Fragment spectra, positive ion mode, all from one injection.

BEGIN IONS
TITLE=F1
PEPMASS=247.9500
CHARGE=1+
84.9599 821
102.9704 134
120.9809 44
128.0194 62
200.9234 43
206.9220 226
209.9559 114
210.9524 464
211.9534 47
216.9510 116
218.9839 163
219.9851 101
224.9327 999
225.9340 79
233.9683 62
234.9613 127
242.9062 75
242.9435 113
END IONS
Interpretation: Reads as inorganic or metal-containing ion. Retention 0.3 min.

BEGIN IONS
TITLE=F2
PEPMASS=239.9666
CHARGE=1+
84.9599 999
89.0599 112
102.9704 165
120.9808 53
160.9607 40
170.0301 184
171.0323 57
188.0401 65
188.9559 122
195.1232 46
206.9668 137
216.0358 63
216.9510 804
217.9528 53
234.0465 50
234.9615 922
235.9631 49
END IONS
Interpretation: Reads as inorganic or metal-containing ion. Retention 0.3 min.

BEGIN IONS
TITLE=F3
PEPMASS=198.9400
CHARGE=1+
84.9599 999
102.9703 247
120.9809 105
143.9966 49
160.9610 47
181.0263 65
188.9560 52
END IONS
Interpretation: Reads as inorganic or metal-containing ion. Retention 0.3 min.

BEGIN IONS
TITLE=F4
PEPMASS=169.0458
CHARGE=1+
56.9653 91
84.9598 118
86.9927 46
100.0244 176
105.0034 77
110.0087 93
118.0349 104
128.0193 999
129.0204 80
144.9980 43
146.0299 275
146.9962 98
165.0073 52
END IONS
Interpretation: Reads as magnesium adduct ion (MgC5H9N2O3+). Retention 0.3 min.

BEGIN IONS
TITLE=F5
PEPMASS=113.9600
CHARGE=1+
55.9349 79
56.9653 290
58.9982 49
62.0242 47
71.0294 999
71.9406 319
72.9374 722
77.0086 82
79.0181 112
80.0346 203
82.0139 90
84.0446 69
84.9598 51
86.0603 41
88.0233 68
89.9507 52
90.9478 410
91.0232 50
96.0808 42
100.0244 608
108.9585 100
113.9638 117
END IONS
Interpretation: Reads as inorganic or metal-containing ion. A better scan would help confirm this. Retention 0.3 min.

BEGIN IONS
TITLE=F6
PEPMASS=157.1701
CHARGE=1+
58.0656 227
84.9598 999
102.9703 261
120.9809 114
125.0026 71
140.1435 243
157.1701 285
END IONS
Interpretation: Composition C9H21N2+; not identified further. Much of the strong signal is not assigned to this ion. Retention 0.3 min.

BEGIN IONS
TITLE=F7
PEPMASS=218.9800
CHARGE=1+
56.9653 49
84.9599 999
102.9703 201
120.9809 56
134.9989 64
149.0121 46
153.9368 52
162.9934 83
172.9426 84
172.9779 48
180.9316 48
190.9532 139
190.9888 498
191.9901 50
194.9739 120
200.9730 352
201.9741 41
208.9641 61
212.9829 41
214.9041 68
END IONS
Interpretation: Reads as inorganic or metal-containing ion. Retention 0.3 min.

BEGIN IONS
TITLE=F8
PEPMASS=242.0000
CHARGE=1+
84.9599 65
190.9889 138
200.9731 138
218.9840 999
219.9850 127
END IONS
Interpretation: Reads as inorganic or metal-containing ion. Retention 0.3 min.

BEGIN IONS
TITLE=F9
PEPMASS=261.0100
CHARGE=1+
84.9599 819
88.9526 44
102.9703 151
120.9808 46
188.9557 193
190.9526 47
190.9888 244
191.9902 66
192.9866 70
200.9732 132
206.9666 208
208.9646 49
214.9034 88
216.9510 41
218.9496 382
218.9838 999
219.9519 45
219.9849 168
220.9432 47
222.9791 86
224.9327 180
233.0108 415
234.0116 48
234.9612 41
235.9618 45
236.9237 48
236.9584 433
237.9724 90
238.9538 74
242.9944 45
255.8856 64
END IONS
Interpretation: Reads as inorganic or metal-containing ion. Retention 0.3 min.

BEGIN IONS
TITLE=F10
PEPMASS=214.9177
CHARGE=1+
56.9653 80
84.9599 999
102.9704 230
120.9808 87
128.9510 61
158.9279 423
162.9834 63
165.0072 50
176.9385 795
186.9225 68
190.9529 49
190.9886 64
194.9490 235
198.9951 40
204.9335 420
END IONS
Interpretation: Reads as inorganic or metal-containing ion. Retention 0.3 min.

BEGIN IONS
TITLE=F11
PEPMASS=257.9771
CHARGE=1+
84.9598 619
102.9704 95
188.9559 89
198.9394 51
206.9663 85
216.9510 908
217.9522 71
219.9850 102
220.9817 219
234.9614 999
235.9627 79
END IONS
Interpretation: Reads as inorganic or metal-containing ion. Retention 0.3 min.

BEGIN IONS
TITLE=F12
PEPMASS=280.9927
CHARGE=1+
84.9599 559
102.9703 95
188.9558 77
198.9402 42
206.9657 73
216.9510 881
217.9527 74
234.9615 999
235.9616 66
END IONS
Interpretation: Reads as inorganic or metal-containing ion. Retention 0.3 min.

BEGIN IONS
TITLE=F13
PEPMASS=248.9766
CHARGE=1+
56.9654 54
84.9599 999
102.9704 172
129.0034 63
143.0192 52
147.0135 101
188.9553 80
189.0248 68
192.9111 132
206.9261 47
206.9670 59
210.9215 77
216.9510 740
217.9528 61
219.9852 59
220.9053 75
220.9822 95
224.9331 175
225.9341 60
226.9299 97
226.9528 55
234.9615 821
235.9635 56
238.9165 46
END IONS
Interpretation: Reads as inorganic or metal-containing ion. Retention 0.3 min.

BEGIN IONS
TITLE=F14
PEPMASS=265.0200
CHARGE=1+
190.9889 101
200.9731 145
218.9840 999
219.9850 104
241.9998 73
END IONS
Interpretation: Reads as inorganic or metal-containing ion. Retention 0.3 min.

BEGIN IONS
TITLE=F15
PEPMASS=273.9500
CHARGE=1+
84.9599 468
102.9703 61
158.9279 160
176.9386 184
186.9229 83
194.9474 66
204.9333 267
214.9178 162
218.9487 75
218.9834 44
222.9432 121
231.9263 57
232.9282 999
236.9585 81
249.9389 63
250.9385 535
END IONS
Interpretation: Reads as inorganic or metal-containing ion. Retention 0.3 min.

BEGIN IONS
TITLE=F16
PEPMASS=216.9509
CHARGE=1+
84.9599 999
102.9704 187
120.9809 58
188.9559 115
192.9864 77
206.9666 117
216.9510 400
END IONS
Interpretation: Reads as inorganic or metal-containing ion. Retention 0.3 min.

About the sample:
Source given for the study: environmental samples
Mass spectrometer: Q Exactive
Preparation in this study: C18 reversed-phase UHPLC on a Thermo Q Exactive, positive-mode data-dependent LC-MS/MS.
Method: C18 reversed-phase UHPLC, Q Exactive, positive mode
Study: EMP 500 Metabolomics
MassIVE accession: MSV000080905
